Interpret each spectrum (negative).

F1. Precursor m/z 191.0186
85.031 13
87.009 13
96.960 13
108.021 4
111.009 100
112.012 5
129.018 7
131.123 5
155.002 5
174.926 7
Tentatively Citric acid, O=C(O)CC(O)(CC(=O)O)C(=O)O (C6H8O7, [M-H]-). Confidence 0.57. It comes off at 55 s. CE 15.
Chance of each structure for C6H8O7 [M-H]-: Citric acid, O=C(O)CC(O)(CC(=O)O)C(=O)O: 0.57; 2-(dioxiran-3-ylmethyl)-2-hydroxybutanedioic acid, O=C(O)CC(O)(CC1OO1)C(=O)O: 0.05; 2-(1-hydroperoxyethenyl)-2-hydroxybutanedioic acid, C=C(OO)C(O)(CC(=O)O)C(=O)O: 0.03; none of these: 0.35
Annotated peaks: 129.018 = C5H5O4-; 111.009 = C5H3O3-; 87.009 = C3H3O3-; 85.031 = C4H5O2-

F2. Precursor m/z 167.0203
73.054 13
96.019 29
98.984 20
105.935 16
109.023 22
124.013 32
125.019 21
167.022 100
Composition C5H3N4O3-; not identified further. It comes off at 61 s. CE 15.

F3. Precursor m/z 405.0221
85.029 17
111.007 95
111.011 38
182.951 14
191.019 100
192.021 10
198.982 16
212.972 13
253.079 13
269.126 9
Not annotated. It comes off at 69 s. CE 15.

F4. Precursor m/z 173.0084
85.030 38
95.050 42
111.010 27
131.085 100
Ion formula probably C6H5O6-. Much of the strong signal is not assigned to this ion. It comes off at 70 s. CE 15.

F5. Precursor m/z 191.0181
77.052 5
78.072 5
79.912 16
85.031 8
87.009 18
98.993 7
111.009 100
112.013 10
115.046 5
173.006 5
[M-H]- of C6H8O7; a weak lead is Citric acid, O=C(O)CC(O)(CC(=O)O)C(=O)O or something close to it. Confidence 0.63. It comes off at 71 s. CE 15.
Chance of each structure for C6H8O7 [M-H]-: Citric acid, O=C(O)CC(O)(CC(=O)O)C(=O)O: 0.43; none of these: 0.57
Annotated peaks: 111.009 = C5H3O3-; 87.009 = C3H3O3-

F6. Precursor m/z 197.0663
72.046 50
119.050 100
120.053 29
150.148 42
Ion formula probably C7H9N4O3-. Possibly formed in the source. Confidence 0.75. It comes off at 84 s. CE 15.
Annotated peaks: 72.046 = C3H6NO-

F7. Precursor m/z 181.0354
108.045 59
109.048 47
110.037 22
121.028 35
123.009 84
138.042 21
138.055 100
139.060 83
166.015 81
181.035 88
Composition C6H5N4O3-; not identified further. A better scan would help confirm this. It comes off at 89 s. CE 15.

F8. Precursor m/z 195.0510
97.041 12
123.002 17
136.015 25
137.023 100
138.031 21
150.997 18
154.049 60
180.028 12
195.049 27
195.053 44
C7H7N4O3-; most likely C7H8N4O3 as [M-H]-. No structure assigned. Confidence 0.88. It comes off at 104 s. CE 15.
Chance of each structure for C7H8N4O3 [M-H]-: 1,7-dimethyluric acid, Cn1c(=O)[nH]c2[nH]c(=O)n(C)c2c1=O: 0.24; 1,3-dimethyluric acid, Cn1c(=O)c2[nH]c(=O)[nH]c2n(C)c1=O: 0.13; 6,8-dihydroxy-3,7-dimethylpurin-2-one, Cn1c(=O)[nH]c(=O)c2c1[nH]c(=O)n2C: 0.08; 1,9-dimethyluric acid, Cn1c(=O)[nH]c2c([nH]c(=O)n2C)c1=O: 0.07; Cn1c(=O)n(C)c2c(=O)[nH]c(=O)[nH]c21: 0.05; none of these: 0.43
Annotated peaks: 195.053 = C7H7N4O3- precursor; 138.031 = C5H4N3O2-; 97.041 = C4H5N2O-

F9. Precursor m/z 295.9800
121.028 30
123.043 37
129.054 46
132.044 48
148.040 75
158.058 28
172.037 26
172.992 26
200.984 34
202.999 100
Unassigned. It comes off at 118 s. CE 15.

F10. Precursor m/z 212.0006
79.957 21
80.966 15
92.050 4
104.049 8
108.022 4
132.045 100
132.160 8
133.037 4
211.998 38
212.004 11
Tentatively Indoxyl sulfate, O=S(=O)(O)Oc1c[nH]c2ccccc12 (C8H7NO4S, [M-H]-). Likely class: Organic sulfuric acids and derivatives. Confidence 0.54. It comes off at 150 s. CE 15.
Chance of each structure for C8H7NO4S [M-H]-: Indoxyl sulfate, O=S(=O)(O)Oc1c[nH]c2ccccc12: 0.54; O=S(=O)(O)Oc1ccc2[nH]ccc2c1 (in silico): 0.03; none of these: 0.43
Annotated peaks: 212.004 = C8H6NO4S- precursor; 132.045 = C8H6NO-; 92.050 = C6H6N-; 80.966 = HO3S-

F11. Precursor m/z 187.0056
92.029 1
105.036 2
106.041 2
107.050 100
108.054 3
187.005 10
[M-H]- of C7H8O4S, probably p-Cresol sulfate, Cc1ccc(OS(=O)(=O)O)cc1. Likely class: Organic sulfuric acids and derivatives. Confidence 0.71. It comes off at 186 s. CE 15.
Chance of each structure for C7H8O4S [M-H]-: p-Cresol sulfate, Cc1ccc(OS(=O)(=O)O)cc1: 0.71; o-cresol sulfate, Cc1ccccc1OS(=O)(=O)O: 0.05; none of these: 0.24
Annotated peaks: 107.050 = C7H7O-

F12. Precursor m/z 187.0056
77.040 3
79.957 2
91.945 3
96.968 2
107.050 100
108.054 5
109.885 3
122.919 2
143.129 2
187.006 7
C7H7O4S-; most likely C7H8O4S as [M-H]-. No structure assigned. A better scan would help confirm this. Confidence 0.83. It comes off at 194 s. CE 15.
Chance of each structure for C7H8O4S [M-H]-: p-Cresol sulfate, Cc1ccc(OS(=O)(=O)O)cc1: 0.21; o-cresol sulfate, Cc1ccccc1OS(=O)(=O)O: 0.04; none of these: 0.75
Annotated peaks: 187.006 = C7H7O4S- precursor; 107.050 = C7H7O-

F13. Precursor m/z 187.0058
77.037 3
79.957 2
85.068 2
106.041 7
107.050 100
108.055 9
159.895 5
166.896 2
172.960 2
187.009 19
C7H7O4S-; most likely C7H8O4S as [M-H]-. No structure assigned. A better scan would help confirm this. Confidence 0.87. It comes off at 203 s. CE 15.
Chance of each structure for C7H8O4S [M-H]-: p-Cresol sulfate, Cc1ccc(OS(=O)(=O)O)cc1: 0.42; o-cresol sulfate, Cc1ccccc1OS(=O)(=O)O: 0.07; (3-methylphenyl) hydrogen sulfate, Cc1cccc(OS(=O)(=O)O)c1: 0.05; none of these: 0.46
Annotated peaks: 187.009 = C7H7O4S- precursor; 107.050 = C7H7O-

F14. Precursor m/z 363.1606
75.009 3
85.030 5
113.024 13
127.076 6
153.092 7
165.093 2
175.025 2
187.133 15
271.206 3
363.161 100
Unassigned. It comes off at 206 s. CE 15.

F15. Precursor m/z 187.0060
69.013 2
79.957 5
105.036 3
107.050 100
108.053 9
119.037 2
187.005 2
[M-H]- of C7H8O4S, probably p-Cresol sulfate, Cc1ccc(OS(=O)(=O)O)cc1. Confidence 0.72. It comes off at 212 s. CE 15.
Chance of each structure for C7H8O4S [M-H]-: p-Cresol sulfate, Cc1ccc(OS(=O)(=O)O)cc1: 0.72; o-cresol sulfate, Cc1ccccc1OS(=O)(=O)O: 0.05; none of these: 0.23
Annotated peaks: 187.005 = C7H7O4S- precursor; 107.050 = C7H7O-

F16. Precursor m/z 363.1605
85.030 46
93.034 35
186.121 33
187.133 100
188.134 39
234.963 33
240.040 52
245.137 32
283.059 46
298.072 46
Unknown. It comes off at 216 s. CE 15.

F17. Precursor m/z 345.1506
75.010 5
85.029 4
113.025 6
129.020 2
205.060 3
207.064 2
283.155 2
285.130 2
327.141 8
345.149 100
Mass differences fit H2O to 327.141, C2H4O2 to 285.130. It comes off at 223 s. CE 15.

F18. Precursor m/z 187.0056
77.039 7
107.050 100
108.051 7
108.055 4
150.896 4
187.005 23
[M-H]- of C7H8O4S, probably p-Cresol sulfate, Cc1ccc(OS(=O)(=O)O)cc1. A better scan would help confirm this. Confidence 0.76. It comes off at 227 s. CE 15.
Chance of each structure for C7H8O4S [M-H]-: p-Cresol sulfate, Cc1ccc(OS(=O)(=O)O)cc1: 0.76; none of these: 0.24
Annotated peaks: 107.050 = C7H7O-; 77.039 = C6H5-

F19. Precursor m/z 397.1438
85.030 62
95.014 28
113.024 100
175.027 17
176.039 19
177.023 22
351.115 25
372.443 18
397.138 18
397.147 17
Ranked ion formulas (unconfirmed): C18H25N2O6S- (score 0.18, explains 79%). It comes off at 230 s. CE 15.

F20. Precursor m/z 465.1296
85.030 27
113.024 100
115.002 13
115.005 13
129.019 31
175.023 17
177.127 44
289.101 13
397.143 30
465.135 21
Mass differences fit C6H8O6 to 289.101. It comes off at 235 s. CE 15.

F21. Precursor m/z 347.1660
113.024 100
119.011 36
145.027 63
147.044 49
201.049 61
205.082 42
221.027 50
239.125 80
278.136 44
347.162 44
No annotation. It comes off at 236 s. CE 15.

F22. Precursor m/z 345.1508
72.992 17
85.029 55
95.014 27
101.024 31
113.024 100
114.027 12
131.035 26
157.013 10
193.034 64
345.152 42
No annotation. It comes off at 246 s. CE 15.

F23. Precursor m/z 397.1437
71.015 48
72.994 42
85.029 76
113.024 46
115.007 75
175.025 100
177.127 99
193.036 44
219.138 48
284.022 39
Ranked ion formulas (unconfirmed): C20H22N4O3P- (score 0.08, explains 79%). It comes off at 250 s. CE 15.

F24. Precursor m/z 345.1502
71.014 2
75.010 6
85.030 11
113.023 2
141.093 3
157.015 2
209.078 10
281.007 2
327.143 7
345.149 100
No confident match or formula. It comes off at 259 s. CE 15.

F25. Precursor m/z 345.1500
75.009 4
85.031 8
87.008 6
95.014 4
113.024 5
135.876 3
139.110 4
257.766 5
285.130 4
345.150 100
Mass differences fit C2H4O2 to 285.130. It comes off at 266 s. CE 15.

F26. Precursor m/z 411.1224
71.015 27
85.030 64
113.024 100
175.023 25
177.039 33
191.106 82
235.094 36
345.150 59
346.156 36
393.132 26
No confident match or formula. It comes off at 271 s. CE 15.

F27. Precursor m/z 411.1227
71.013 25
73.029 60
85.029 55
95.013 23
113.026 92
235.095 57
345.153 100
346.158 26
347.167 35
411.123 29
No annotation. It comes off at 280 s. CE 15.

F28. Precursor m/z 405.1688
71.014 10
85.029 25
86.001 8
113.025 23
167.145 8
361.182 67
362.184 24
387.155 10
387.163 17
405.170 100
Mass differences fit CO2 to 361.182. It comes off at 292 s. CE 15.

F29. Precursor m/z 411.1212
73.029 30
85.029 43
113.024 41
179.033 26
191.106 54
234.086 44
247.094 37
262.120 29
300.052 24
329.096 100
Ranked ion formulas (unconfirmed): C18H23N2O7S- (score 0.10, explains 95%). It comes off at 294 s. CE 15.

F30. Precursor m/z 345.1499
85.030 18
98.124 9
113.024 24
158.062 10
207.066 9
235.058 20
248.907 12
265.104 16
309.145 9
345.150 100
Not annotated. It comes off at 299 s. CE 15.

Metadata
Acquired on: Waters SYNAPT G2-S
